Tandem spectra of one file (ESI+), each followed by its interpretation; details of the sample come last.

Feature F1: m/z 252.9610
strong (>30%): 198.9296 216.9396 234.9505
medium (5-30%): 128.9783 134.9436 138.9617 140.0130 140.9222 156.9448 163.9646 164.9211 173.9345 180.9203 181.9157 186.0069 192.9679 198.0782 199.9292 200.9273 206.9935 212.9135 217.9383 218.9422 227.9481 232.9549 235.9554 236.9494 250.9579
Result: Likely inorganic or metal-containing ion. tR 5.7 min.

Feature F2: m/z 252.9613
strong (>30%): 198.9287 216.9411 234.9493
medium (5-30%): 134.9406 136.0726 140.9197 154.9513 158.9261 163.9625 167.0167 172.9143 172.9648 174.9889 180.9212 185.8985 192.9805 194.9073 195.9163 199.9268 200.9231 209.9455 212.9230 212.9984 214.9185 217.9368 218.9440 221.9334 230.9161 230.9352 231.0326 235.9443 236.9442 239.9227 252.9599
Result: Likely inorganic or metal-containing ion. tR 10.6 min.

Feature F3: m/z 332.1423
strong (>30%): 245.1086 288.1520 [C16H19FN3O+ (loss of CO2)] 332.1415 [C17H19FN3O3+ precursor]
medium (5-30%): 203.0622 204.0700 205.0775 218.0813 [C12H12NO3+] 231.0565 [C12H8FN2O2+] 231.0922 246.1114 268.1436 289.1517 314.1305 [C17H17FN3O2+ (loss of H2O)]
weak (<5%): 136.0517 175.0815 189.0472 [C10H6FN2O+] 189.0791 190.0553 191.0620 [C10H8FN2O+] 192.0668 202.0611 206.0807 216.0698 217.0746 [C15H9N2+] 217.1133 [C13H14FN2+] 219.0898 226.0997 229.0783 232.0611 232.0939 240.1130 247.1151 286.1367 290.8895 294.1276 [C14H17FN3O3+ (loss of C3H2)] 315.1345
Result: Likely formula C17H18FN3O3 ([M+H]+, ion C17H19FN3O3+). tR 16.3 min.

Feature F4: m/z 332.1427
strong (>30%): 245.1103 288.1512 [C16H19FN3O+ (loss of CO2)] 314.1305 [C17H17FN3O2+ (loss of H2O)] 332.1410 [C17H19FN3O3+ precursor]
medium (5-30%): 191.0614 [C10H8FN2O+] 203.0638 [C11H8FN2O+] 204.0691 205.0764 231.0562 [C12H8FN2O2+] 231.0934 246.1130 268.1460 289.1521 315.1314
weak (<5%): 135.0512 136.0572 163.0684 174.0665 175.0653 189.0441 190.0511 192.0664 202.0616 206.0810 216.0656 217.0815 226.0935 229.0792 230.0811 232.0599 232.0970 240.1153 271.0862 272.8914 286.1333 [C16H17FN3O+ (loss of CH2O2)] 294.1229
Result: Likely formula C17H18FN3O3 ([M+H]+, ion C17H19FN3O3+). tR 16.4 min.

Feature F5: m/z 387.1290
strong (>30%): 328.0785 [C21H14NOS+ (loss of CH5N3)] 356.0852 [C21H14N3OS+ (loss of CH5N)] 387.1281 [C22H19N4OS+ precursor]
medium (5-30%): 166.0315 [C8H8NOS+ from *Sc1ccccc1C(=O)NC] 192.0804 [C14H10N+] 219.0672 [C13H7N4+] 221.0432 [C15H9S+] 250.0423 267.1012 295.0966 [C19H11N4+ (loss of C3H8OS)] 298.0683 [C20H12NS+ (loss of C2H7N3O)] 299.0762 300.0825 [C20H14NS+ (loss of C2H5N3O)] 310.0696 [C21H12NS+ (loss of CH7N3O)] 311.0714 327.0677 [C19H11N4S+ (loss of C3H8O)] 329.0804 357.0882 358.0869
weak (<5%): 193.0872 220.0714 221.0914 222.0448 249.0420 268.1098 [C20H14N+] 285.0670 286.0645 294.0929 296.1031 300.8937 301.0766 [C19H13N2S+ (loss of C3H6N2O)] 312.0646 313.0542 326.0619 330.0813 346.9027
Result: Likely Axitinib, CNC(=O)c1ccccc1Sc1ccc2c(C=Cc3ccccn3)[nH]nc2c1 (C22H18N4OS, [M+H]+). tR 21.1 min.
Ranked candidates for C22H18N4OS [M+H]+: Axitinib, CNC(=O)c1ccccc1Sc1ccc2c(C=Cc3ccccn3)[nH]nc2c1: 79%; not listed: 21%

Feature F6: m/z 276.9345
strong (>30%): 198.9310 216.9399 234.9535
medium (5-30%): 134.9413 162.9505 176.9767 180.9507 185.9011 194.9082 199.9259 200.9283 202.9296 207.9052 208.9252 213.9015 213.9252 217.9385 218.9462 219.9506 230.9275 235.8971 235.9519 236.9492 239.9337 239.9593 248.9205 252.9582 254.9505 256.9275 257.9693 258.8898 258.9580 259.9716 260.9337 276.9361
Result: Likely inorganic or metal-containing ion. tR 24.9 min.

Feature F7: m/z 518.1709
strong (>30%): 143.0824 [C6H11N2O2+]
medium (5-30%): 114.0370 [C5H8NS+] 115.0503 [C4H7N2O2+] 132.0439 [C8H6NO+] 144.0806 [C10H10N+] 160.0422 [C6H10NO2S+] 196.1074 [C9H14N3O2+] 274.1119 302.1125 302.9027 333.3779 343.8658 359.1426 385.0309 388.8006 393.8777 430.1623 436.8096 441.5089 442.4670 457.8014 489.4950 498.4791 498.7667 507.4911
weak (<5%): 161.0415 [C10H9S+] 392.8372 451.4903 480.9844 489.4663 499.0001
Result: [M+H]+ of C23H27N5O7S; a weak lead is piperacillin, CCN1CCN(C(=O)NC(C(=O)NC2C(=O)N3C2SC(C)(C)C3C(=O)O)c2ccccc2)C(=O)C1=O or something close to it. tR 26.8 min.
Ranked candidates for C23H27N5O7S [M+H]+: piperacillin, CCN1CCN(C(=O)NC(C(=O)NC2C(=O)N3C2SC(C)(C)C3C(=O)O)c2ccccc2)C(=O)C1=O: 58%; CCN1CCN(C(=O)Nc2ccccc2CC(=O)NC2C(=O)N3C2SC(C)(C)C3C(=O)O)C(=O)C1=O: 5%; not listed: 37%

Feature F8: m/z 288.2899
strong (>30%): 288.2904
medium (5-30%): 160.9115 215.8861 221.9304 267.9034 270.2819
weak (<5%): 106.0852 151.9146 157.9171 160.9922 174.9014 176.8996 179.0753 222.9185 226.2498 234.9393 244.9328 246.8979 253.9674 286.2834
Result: Best ion formula, uncertain: C17H38NO2+. tR 30.5 min.

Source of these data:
Source: Homo sapiens
Acquired on: maXis
Study design: Metabolomics of human cystic fibrosis lung tissue samples analysed by mass spectrometry.
Run details: material: lung tissue; clinical group: cystic fibrosis; method: maXis instrument
Study: CysticFibrosis LungTissue
